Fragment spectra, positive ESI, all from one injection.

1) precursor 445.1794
445.180 -- 1.000 C18H34N2NaO5S2+ precursor
381.182 -- 0.817 C17H30N2NaO4S+ loss of CH4OS
86.097 -- 0.416 C5H12N+
70.065 -- 0.322 C4H8N+
335.194 -- 0.248 C16H28N2NaO4+ loss of C2H6OS2
72.081 -- 0.204 C4H10N+
382.185 -- 0.182
216.138 -- 0.134 C14H18NO+
120.081 -- 0.120 C8H10N+
265.116 -- 0.115 C11H18N2NaO4+ loss of C7H16OS2
293.169 -- 0.111 C16H25N2OS+ loss of C2H9NaO4S
116.070 -- 0.101 C5H10NO2+
84.081 -- 0.099 C5H10N+
339.136 -- 0.099 C14H24N2NaO4S+ loss of C4H10OS
Result: C18H34N2NaO5S2+; most likely C18H34N2O5S2 as [M+Na]+. No structure assigned. Another ion of the same compound would help confirm this. Retention 142 s.

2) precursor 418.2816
418.281 -- 1.000 C21H40NO7+ precursor
85.029 -- 0.549 C4H5O2+
86.097 -- 0.343 C5H12N+
72.081 -- 0.308 C4H10N+
70.065 -- 0.229 C4H8N+
234.149 -- 0.215
221.154 -- 0.187 C14H21O2+ loss of C7H19NO5
193.159 -- 0.170 C13H21O+
60.081 -- 0.152 C3H10N+
186.020 -- 0.147
107.049 -- 0.146 C7H7O+
84.081 -- 0.131 C5H10N+
95.085 -- 0.119 C7H11+
71.086 -- 0.119 C5H11+
Result: Ion formula probably C21H40NO7+. A better scan would help confirm this. Retention 166 s.

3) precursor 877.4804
240.134 -- 1.000 C11H18N3O3+
169.097 -- 0.968 C8H13N2O2+
70.065 -- 0.929 C4H8N+
72.081 -- 0.477 C4H10N+
263.139 -- 0.444 C14H19N2O3+
141.102 -- 0.299 C7H13N2O+
86.097 -- 0.266 C5H12N+
375.204 -- 0.256
403.197 -- 0.229
330.128 -- 0.152
120.081 -- 0.131 C8H10N+
187.107 -- 0.120 C8H15N2O3+
136.076 -- 0.119 C8H10NO+
502.268 -- 0.111
Result: C45H65N8O10+; most likely C45H64N8O10 as [M+H]+. No structure assigned. Retention 180 s.

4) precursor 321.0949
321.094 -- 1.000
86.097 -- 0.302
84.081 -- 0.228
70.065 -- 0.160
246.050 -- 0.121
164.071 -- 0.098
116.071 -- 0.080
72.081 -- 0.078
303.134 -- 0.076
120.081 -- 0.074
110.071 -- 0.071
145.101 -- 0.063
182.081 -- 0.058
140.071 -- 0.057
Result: Low-mass fragments fit 140.071 C7H10NO2+, 120.081 C8H10N+, 116.071 C5H10NO2+, 86.097 C5H12N+, 84.081 C5H10N+, 72.081 C4H10N+, 70.065 C4H8N+. Retention 141 s.

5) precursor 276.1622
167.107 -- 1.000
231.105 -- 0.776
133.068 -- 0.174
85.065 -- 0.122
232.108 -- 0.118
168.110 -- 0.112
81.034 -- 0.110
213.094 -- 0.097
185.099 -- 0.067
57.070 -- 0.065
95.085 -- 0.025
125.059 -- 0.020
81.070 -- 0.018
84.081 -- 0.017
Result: Formula candidates: C13H26NO3S+ (score 0.74, explains 88%). Top candidate: [M+H]+ of C13H25NO3S. Under C13H26NO3S+: peaks explained: 231.105 C11H19O3S+, 213.094 C11H17O2S+, 185.099 C10H17OS+, 167.107 C10H15O2+, 133.068 C6H13OS+, 85.065 C5H9O+, 81.034 C5H5O+, 57.070 C4H9+. Mass differences fit C2H7N to 231.105. Retention 159 s.

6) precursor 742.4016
177.055 -- 1.000 C10H9O3+
70.065 -- 0.558 C4H8N+
169.134 -- 0.429 C9H17N2O+
197.128 -- 0.383 C10H17N2O2+
145.028 -- 0.201 C9H5O2+
72.081 -- 0.192 C4H10N+
86.096 -- 0.184 C5H12N+
245.077 -- 0.146 C9H13N2O6+
342.128 -- 0.136
296.195 -- 0.121
178.058 -- 0.111
129.102 -- 0.096 C6H13N2O+
84.044 -- 0.089 C4H6NO+
110.071 -- 0.078 C5H8N3+
Result: Ion formula probably C33H56N7O12+. A better scan would help confirm this. Retention 157 s.

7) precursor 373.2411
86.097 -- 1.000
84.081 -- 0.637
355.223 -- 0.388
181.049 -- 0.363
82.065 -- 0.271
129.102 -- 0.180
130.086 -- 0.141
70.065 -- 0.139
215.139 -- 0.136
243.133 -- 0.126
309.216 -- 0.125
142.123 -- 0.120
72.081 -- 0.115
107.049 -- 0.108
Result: Low-mass fragments fit 142.123 C8H16NO+, 130.086 C6H12NO2+, 107.049 C7H7O+, 86.097 C5H12N+, 84.081 C5H10N+, 82.065 C5H8N+, 72.081 C4H10N+, 70.065 C4H8N+. Retention 141 s.

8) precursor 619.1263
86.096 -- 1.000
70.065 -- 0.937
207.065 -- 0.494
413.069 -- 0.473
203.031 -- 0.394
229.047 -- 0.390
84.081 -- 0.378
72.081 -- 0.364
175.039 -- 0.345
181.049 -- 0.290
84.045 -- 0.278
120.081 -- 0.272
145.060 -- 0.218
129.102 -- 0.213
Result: Low-mass fragments fit 145.060 C5H9N2O3+, 120.081 C8H10N+, 86.096 C5H12N+, 84.081 C5H10N+, 84.045 C4H6NO+, 72.081 C4H10N+, 70.065 C4H8N+. Retention 144 s.

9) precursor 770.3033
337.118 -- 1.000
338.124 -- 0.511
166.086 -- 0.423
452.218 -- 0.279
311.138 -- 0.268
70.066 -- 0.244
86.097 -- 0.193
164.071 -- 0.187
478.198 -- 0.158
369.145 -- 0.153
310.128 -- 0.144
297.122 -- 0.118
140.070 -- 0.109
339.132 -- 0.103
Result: Low-mass fragments fit 86.097 C5H12N+, 70.066 C4H8N+. Retention 148 s.

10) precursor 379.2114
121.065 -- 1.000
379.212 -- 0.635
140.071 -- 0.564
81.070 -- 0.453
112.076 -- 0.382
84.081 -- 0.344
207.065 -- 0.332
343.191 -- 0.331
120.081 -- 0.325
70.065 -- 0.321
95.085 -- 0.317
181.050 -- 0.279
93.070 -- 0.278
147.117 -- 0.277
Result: Mass differences fit 2 H2O to 343.191. Low-mass fragments fit 147.117 C11H15+, 140.071 C7H10NO2+, 121.065 C8H9O+, 120.081 C8H10N+, 112.076 C6H10NO+, 95.085 C7H11+, 93.070 C7H9+, 84.081 C5H10N+, 81.070 C6H9+, 70.065 C4H8N+. Retention 169 s.

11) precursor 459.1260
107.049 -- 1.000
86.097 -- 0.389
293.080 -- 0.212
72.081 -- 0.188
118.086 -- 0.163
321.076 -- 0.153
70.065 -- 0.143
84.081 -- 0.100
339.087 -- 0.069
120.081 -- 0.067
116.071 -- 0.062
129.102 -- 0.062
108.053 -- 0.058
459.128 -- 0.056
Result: Low-mass fragments fit 129.102 C6H13N2O+, 120.081 C8H10N+, 118.086 C5H12NO2+, 116.071 C5H10NO2+, 107.049 C7H7O+, 86.097 C5H12N+, 84.081 C5H10N+, 72.081 C4H10N+, 70.065 C4H8N+. Retention 143 s.

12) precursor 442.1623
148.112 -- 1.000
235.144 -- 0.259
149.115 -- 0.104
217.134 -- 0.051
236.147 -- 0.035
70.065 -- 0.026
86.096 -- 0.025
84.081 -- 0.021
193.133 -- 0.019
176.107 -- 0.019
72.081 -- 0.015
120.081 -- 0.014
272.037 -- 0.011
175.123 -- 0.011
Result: Low-mass fragments fit 148.112 C10H14N+. Retention 183 s.

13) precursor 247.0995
167.107 -- 1.000 C10H15O2+ loss of CH4O2S
247.100 -- 0.707 C11H19O4S+ precursor
124.087 -- 0.400
111.044 -- 0.273 C6H7O2+ loss of C5H12O2S
168.110 -- 0.125
149.096 -- 0.106 C10H13O+ loss of CH6O3S
69.070 -- 0.068 C5H9+ loss of C6H10O4S
125.060 -- 0.058 C7H9O2+ loss of C4H10O2S
131.086 -- 0.048 C10H11+ loss of CH8O4S
121.101 -- 0.037
109.065 -- 0.037
93.070 -- 0.035
81.070 -- 0.034
150.103 -- 0.033
Result: Ion formula probably C11H19O4S+. Retention 184 s.

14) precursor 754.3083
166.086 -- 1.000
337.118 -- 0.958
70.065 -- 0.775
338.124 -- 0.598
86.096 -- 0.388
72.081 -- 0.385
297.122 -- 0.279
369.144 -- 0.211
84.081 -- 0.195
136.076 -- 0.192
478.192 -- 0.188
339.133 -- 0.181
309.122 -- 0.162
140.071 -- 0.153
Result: Low-mass fragments fit 136.076 C8H10NO+, 86.096 C5H12N+, 84.081 C5H10N+, 72.081 C4H10N+, 70.065 C4H8N+. Retention 162 s.

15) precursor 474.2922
86.097 -- 1.000 C5H12N+
143.118 -- 0.419 C7H15N2O+
254.150 -- 0.368 C12H20N3O3+
173.092 -- 0.334 C7H13N2O3+
171.113 -- 0.282 C8H15N2O2+
325.187 -- 0.277 C15H25N4O4+ loss of C6H15NO3
70.065 -- 0.272 C4H8N+
145.097 -- 0.256 C6H13N2O2+
74.060 -- 0.206 C3H8NO+
201.123 -- 0.183 C9H17N2O3+
272.160 -- 0.182 C12H22N3O4+
72.081 -- 0.179 C4H10N+
132.102 -- 0.170 C6H14NO2+
84.081 -- 0.167 C5H10N+
Result: C21H40N5O7+; most likely C21H39N5O7 as [M+H]+. No structure assigned. Likely class: Carboxylic acids and derivatives. Retention 144 s.

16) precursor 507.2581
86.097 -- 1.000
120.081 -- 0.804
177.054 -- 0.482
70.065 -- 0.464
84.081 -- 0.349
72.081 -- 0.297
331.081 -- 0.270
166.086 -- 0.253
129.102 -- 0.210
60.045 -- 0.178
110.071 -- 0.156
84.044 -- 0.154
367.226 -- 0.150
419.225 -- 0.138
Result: Low-mass fragments fit 120.081 C8H10N+, 110.071 C5H8N3+, 86.097 C5H12N+, 84.081 C5H10N+, 84.044 C4H6NO+, 72.081 C4H10N+, 70.065 C4H8N+, 60.045 C2H6NO+. Retention 171 s.

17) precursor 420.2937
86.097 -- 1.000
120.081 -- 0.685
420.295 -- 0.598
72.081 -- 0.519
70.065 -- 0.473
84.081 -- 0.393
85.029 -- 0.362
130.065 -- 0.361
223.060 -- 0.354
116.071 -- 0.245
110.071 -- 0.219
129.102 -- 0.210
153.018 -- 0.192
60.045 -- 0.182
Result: Formula candidates: C21H42NO7+ (score 0.14, explains 80%). Low-mass fragments fit 130.065 C9H8N+, 129.102 C6H13N2O+, 120.081 C8H10N+, 116.071 C5H10NO2+, 110.071 C5H8N3+, 86.097 C5H12N+, 85.029 C4H5O2+, 84.081 C5H10N+, 72.081 C4H10N+, 70.065 C4H8N+, 60.045 C2H6NO+. Retention 147 s.

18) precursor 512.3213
86.096 -- 1.000 C5H12N+
70.065 -- 0.909 C4H8N+
271.060 -- 0.690 C15H11O5+
512.321 -- 0.631 C27H46NO8+ precursor
181.049 -- 0.630 C9H9O4+
225.171 -- 0.413
72.081 -- 0.396 C4H10N+
84.081 -- 0.329 C5H10N+
120.081 -- 0.277 C8H10N+
484.323 -- 0.271
116.071 -- 0.248 C5H10NO2+
112.087 -- 0.234
110.072 -- 0.215
129.102 -- 0.168
Result: C27H46NO8+; most likely C27H45NO8 as [M+H]+. No structure assigned. A better scan would help confirm this. Retention 156 s.
Candidates for C27H45NO8 [M+H]+, with the chance of each: CC1OC(OC2CCC3(C)C(CCC4C3CCC3(C)C(CC[N+](=O)[O-])CCC43O)C2)C(O)C(O)C1O, p=0.31; CC1OC(OC2CCC3(C)C(CCC4C3CCC3(C)C(C(C)[N+](=O)[O-])CCC43O)C2)C(O)C(O)C1O, p=0.13; not listed, p=0.56

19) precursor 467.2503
148.112 -- 1.000 C10H14N+
297.144 -- 0.775 C14H21N2O5+ loss of C8H14N2O2
86.096 -- 0.537 C5H12N+
110.071 -- 0.508 C5H8N3+
156.077 -- 0.478 C6H10N3O2+
120.081 -- 0.382 C8H10N+
192.102 -- 0.345 C11H14NO2+
70.065 -- 0.263 C4H8N+
261.123 -- 0.236 C14H17N2O3+
84.081 -- 0.226 C5H10N+
279.134 -- 0.199 C14H19N2O4+ loss of C8H16N2O3
72.081 -- 0.185 C4H10N+
235.145 -- 0.150 C13H19N2O2+
298.147 -- 0.128
Result: Ion formula probably C22H35N4O7+. Likely class: Carboxylic acids and derivatives. A better scan would help confirm this. Retention 165 s.

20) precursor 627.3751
72.081 -- 1.000 C4H10N+
70.065 -- 0.263 C4H8N+
86.096 -- 0.222 C5H12N+
171.149 -- 0.128 C9H19N2O+
379.234 -- 0.121
280.165 -- 0.117 C14H22N3O3+
407.229 -- 0.111
209.092 -- 0.079 C10H13N2O3+
171.113 -- 0.064 C8H15N2O2+
181.097 -- 0.064 C9H13N2O2+
84.081 -- 0.061 C5H10N+
197.128 -- 0.057 C10H17N2O2+
199.107 -- 0.052 C9H15N2O3+
120.081 -- 0.050 C8H10N+
Result: C29H51N6O9+; most likely C29H50N6O9 as [M+H]+. No structure assigned. Retention 154 s.
Candidates for C29H50N6O9 [M+H]+, with the chance of each: CC(C)CC(NC(=O)C(C)NC(=O)C(NC(=O)C(NC(=O)C1CCCN1C(=O)C(N)CCC(=O)O)C(C)C)C(C)C)C(=O)O (in silico), p=0.12; not listed, p=0.88

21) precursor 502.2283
502.230 -- 1.000 C24H32N5O7+ precursor
72.081 -- 0.120 C4H10N+
70.065 -- 0.119 C4H8N+
86.096 -- 0.116 C5H12N+
219.175 -- 0.105 C15H23O+
110.071 -- 0.098 C5H8N3+
84.081 -- 0.083 C5H10N+
151.039 -- 0.059 C8H7O3+
116.071 -- 0.051 C5H10NO2+
168.077 -- 0.046 C7H10N3O2+
285.119 -- 0.044 C11H17N4O5+
85.028 -- 0.040 C4H5O2+
120.081 -- 0.040 C8H10N+
95.049 -- 0.037 C6H7O+
Result: Ion formula probably C24H32N5O7+. This spectrum alone may not be enough to confirm it. Retention 182 s.

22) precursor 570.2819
150.091 -- 1.000 C9H12NO+
147.044 -- 0.727 C9H7O2+
204.102 -- 0.660 C12H14NO2+
181.049 -- 0.353 C9H9O4+
370.213 -- 0.319 C21H28N3O3+
516.249 -- 0.309 C30H34N3O5+ loss of 3 H2O
86.097 -- 0.255 C5H12N+
70.065 -- 0.218 C4H8N+
275.175 -- 0.213 C16H23N2O2+
204.123 -- 0.207 C9H18NO4+
72.081 -- 0.155 C4H10N+
249.112 -- 0.151 C14H17O4+
84.081 -- 0.150 C5H10N+
186.112 -- 0.136 C9H16NO3+
Result: C30H40N3O8+; most likely C30H39N3O8 as [M+H]+. No structure assigned. Retention 150 s.

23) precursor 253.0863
253.087 -- 1.000 C11H18NaO3S+ precursor
189.088 -- 0.981 C10H14NaO2+ loss of CH4OS
162.065 -- 0.142
190.092 -- 0.119
85.028 -- 0.089 C4H5O2+ loss of C7H13NaOS
104.107 -- 0.082
84.081 -- 0.053
81.070 -- 0.044 C6H9+ loss of C5H9NaO3S
69.070 -- 0.039
95.086 -- 0.034
67.054 -- 0.031
109.101 -- 0.029
147.044 -- 0.028
60.081 -- 0.027
Result: C11H18NaO3S+; most likely C11H18O3S as [M+Na]+. No structure assigned. Another ion of the same compound would help confirm this. Retention 158 s.

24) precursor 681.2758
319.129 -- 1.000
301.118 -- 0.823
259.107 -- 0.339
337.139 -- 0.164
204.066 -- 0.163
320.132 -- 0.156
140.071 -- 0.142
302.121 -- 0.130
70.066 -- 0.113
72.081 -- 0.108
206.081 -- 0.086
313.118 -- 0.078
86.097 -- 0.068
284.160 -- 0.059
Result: Low-mass fragments fit 140.071 C7H10NO2+, 86.097 C5H12N+, 72.081 C4H10N+, 70.066 C4H8N+. Retention 144 s.

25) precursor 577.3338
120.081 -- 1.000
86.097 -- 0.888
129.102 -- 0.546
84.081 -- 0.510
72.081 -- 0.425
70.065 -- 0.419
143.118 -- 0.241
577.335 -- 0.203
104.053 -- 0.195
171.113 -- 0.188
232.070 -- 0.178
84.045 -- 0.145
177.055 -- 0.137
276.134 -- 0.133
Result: Formula candidates: C28H45N6O7+ (score 0.09, explains 96%). Low-mass fragments fit 143.118 C7H15N2O+, 129.102 C6H13N2O+, 120.081 C8H10N+, 86.097 C5H12N+, 84.081 C5H10N+, 84.045 C4H6NO+, 72.081 C4H10N+, 70.065 C4H8N+. Retention 170 s.

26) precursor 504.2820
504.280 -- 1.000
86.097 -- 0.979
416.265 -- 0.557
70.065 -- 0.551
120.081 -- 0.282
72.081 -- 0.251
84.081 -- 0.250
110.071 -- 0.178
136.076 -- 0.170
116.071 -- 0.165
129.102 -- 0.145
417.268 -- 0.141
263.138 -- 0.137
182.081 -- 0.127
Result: Low-mass fragments fit 136.076 C8H10NO+, 129.102 C6H13N2O+, 120.081 C8H10N+, 116.071 C5H10NO2+, 86.097 C5H12N+, 84.081 C5H10N+, 72.081 C4H10N+, 70.065 C4H8N+. Retention 164 s.

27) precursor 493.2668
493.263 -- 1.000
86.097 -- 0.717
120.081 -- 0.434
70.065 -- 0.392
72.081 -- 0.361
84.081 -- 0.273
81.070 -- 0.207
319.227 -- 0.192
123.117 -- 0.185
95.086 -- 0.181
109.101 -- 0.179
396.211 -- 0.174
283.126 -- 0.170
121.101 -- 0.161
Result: Low-mass fragments fit 123.117 C9H15+, 121.101 C9H13+, 120.081 C8H10N+, 109.101 C8H13+, 95.086 C7H11+, 86.097 C5H12N+, 84.081 C5H10N+, 81.070 C6H9+, 72.081 C4H10N+, 70.065 C4H8N+. Retention 171 s.

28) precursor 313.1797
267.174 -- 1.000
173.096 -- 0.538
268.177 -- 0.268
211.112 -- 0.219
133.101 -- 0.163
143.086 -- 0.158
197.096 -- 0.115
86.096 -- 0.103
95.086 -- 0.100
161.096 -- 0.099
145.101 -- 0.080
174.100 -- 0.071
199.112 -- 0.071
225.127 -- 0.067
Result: Mass differences fit CH2O2 to 267.174. Low-mass fragments fit 145.101 C11H13+, 143.086 C11H11+, 133.101 C10H13+, 95.086 C7H11+, 86.096 C5H12N+. Retention 166 s.

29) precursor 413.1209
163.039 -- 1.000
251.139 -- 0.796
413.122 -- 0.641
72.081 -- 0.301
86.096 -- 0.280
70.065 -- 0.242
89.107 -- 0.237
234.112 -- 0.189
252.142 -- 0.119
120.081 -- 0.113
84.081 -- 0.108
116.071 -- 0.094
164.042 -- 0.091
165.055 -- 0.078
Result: Low-mass fragments fit 120.081 C8H10N+, 116.071 C5H10NO2+, 89.107 C4H13N2+, 86.096 C5H12N+, 84.081 C5H10N+, 72.081 C4H10N+, 70.065 C4H8N+. Retention 154 s.

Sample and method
Species: Mus musculus
Acquired on: Q Exactive
Study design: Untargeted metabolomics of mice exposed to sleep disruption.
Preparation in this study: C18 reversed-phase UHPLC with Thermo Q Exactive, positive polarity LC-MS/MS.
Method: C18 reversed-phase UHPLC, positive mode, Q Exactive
Treatment: sleep disruption (group not specified)
Strain: C57BL/6N
Study: ONR MouseStudy
MassIVE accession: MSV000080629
